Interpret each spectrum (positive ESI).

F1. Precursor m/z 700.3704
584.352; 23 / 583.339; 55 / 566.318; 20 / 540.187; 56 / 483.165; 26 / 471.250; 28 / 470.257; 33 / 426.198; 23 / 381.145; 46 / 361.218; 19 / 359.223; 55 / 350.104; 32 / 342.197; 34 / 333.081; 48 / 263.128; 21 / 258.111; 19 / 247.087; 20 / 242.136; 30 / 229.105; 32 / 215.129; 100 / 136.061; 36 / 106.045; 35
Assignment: Unassigned. RT = 4.4 min

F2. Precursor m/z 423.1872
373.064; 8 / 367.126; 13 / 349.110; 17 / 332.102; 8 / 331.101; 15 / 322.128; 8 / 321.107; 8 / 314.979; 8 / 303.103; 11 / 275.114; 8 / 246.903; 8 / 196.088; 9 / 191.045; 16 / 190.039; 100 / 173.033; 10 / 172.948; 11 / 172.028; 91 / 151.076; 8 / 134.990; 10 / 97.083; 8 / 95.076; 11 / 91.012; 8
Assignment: Neutral losses: C4H8 to 367.126. RT = 5.6 min

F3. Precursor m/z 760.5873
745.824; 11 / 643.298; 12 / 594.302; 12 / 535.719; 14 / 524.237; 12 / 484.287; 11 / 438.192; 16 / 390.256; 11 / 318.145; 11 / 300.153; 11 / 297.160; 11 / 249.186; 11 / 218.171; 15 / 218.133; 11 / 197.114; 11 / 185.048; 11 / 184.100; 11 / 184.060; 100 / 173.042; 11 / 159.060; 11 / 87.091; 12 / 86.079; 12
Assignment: Best ion formula, uncertain: C42H83NO8P+. This scan alone may not settle the call. Much of the strong signal is not assigned to this ion. RT = 6.2 min

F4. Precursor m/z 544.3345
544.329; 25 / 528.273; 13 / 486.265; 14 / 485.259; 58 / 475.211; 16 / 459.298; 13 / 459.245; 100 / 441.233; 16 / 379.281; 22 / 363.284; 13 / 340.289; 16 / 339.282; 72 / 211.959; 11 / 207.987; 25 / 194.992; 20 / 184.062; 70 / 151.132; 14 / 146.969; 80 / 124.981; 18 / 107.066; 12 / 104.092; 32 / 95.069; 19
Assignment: Best ion formula, uncertain: C26H52NNaO7P+. This scan alone may not settle the call. RT = 6.8 min

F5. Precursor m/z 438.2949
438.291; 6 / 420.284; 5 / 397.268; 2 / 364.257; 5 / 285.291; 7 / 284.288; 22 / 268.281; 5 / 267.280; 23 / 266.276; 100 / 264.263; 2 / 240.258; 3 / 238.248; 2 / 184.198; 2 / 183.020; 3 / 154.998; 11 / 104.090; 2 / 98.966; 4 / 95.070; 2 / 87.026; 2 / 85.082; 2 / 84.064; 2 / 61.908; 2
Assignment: Best ion formula, uncertain: C21H45NO6P+. This scan alone may not settle the call. Much of the strong signal is not assigned to this ion. RT = 6.9 min

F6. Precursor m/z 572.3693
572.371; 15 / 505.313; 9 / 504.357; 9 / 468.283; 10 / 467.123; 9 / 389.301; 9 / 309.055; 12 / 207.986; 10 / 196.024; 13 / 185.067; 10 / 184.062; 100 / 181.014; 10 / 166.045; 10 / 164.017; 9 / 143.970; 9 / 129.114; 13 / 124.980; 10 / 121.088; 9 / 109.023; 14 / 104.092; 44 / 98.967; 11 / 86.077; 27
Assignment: Best ion formula, uncertain: C30H55NO7P+. This scan alone may not settle the call. RT = 7.0 min

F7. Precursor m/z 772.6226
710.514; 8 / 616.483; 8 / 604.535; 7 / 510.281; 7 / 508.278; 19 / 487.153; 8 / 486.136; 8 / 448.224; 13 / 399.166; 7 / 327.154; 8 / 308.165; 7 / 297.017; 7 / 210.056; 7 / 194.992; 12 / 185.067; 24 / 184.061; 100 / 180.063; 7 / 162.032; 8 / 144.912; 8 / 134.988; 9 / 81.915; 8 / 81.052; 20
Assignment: Tentatively the lipid PC O-36:2 (C44H86NO7P, [M+H]+). This scan alone may not settle the call. RT = 7.0 min

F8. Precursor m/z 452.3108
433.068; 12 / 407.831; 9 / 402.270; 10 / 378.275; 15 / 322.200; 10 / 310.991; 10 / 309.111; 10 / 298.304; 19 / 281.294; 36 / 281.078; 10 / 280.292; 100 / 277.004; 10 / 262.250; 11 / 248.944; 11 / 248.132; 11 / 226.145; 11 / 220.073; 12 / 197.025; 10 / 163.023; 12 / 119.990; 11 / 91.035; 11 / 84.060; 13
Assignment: Best ion formula, uncertain: C22H47NO6P+. This scan alone may not settle the call. RT = 7.1 min

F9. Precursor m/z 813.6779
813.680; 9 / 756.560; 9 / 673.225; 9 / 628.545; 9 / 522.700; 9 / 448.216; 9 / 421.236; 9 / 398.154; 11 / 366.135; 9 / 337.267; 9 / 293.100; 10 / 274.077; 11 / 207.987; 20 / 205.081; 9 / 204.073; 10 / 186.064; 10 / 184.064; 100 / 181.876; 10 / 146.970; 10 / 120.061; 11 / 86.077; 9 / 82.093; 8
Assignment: Best ion formula, uncertain: C47H94N2O6P+. This scan alone may not settle the call. RT = 7.2 min

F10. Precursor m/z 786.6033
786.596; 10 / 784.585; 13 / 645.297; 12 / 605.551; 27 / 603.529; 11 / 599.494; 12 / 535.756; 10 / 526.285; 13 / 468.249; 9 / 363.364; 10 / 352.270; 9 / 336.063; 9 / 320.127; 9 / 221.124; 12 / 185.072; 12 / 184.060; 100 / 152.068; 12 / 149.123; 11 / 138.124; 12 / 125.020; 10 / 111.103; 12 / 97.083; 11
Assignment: Best ion formula, uncertain: C44H85NO8P+. This scan alone may not settle the call. RT = 7.3 min

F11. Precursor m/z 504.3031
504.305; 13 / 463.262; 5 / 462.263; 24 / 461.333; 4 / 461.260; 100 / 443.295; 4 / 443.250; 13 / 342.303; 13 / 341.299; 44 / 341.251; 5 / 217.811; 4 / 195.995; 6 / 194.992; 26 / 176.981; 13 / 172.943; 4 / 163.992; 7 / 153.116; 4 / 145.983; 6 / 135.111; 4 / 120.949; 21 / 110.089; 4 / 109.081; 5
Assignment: Best ion formula, uncertain: C23H48NNaO7P+. This scan alone may not settle the call. RT = 7.4 min

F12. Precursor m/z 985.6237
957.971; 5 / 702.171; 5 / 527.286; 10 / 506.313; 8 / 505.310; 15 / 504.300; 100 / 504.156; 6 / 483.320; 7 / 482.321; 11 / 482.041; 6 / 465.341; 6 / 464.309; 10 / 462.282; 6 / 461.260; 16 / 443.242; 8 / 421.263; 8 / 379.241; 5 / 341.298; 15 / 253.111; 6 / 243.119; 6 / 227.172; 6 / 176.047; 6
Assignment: Best ion formula, uncertain: C46H96N2NaO14P2+. This scan alone may not settle the call. RT = 7.4 min

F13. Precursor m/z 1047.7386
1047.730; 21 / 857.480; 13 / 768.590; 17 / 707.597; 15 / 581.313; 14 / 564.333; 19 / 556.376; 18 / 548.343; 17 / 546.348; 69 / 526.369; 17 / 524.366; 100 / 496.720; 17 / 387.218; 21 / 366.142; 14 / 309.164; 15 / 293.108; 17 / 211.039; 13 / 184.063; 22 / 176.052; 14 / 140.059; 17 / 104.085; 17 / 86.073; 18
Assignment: The ion is C52H109N2O14P2+. This scan alone may not settle the call. Much of the strong signal is not assigned to this ion. RT = 7.5 min

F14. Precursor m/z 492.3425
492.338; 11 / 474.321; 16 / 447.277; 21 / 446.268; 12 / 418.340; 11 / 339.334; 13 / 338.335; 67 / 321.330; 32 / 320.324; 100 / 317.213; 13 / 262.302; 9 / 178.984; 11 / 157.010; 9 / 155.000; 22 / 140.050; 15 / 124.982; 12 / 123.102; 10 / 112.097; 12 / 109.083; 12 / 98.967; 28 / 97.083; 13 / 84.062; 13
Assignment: The ion is C25H51NO6P+. This scan alone may not settle the call. RT = 7.7 min

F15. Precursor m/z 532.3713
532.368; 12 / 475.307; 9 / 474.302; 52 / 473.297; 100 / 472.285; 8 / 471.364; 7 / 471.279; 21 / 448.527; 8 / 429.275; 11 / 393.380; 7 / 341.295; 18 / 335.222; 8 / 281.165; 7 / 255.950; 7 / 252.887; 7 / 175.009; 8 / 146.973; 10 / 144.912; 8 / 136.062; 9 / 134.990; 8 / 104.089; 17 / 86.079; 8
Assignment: Neutral losses: C3H9N to 473.297. The ion is C26H56NNaO6P+. This scan alone may not settle the call. RT = 7.7 min

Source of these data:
Organism or sample type: Homo sapiens
MS platform: maXis
Preparation in this study: Sputum thawed, extracted with ethyl acetate/methanol or ethanol, diluted in methanol with ampicillin standard; UPLC Kinetex C18 column, 0.1% formic acid water/acetonitrile gradient, Bruker maXis impact qTOF.
Study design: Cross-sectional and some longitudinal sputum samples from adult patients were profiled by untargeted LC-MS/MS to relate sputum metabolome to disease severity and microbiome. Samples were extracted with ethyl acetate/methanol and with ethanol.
Material: sputum
Method: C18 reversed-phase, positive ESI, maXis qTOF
Title: Cross Sectional CF Sputum Samples
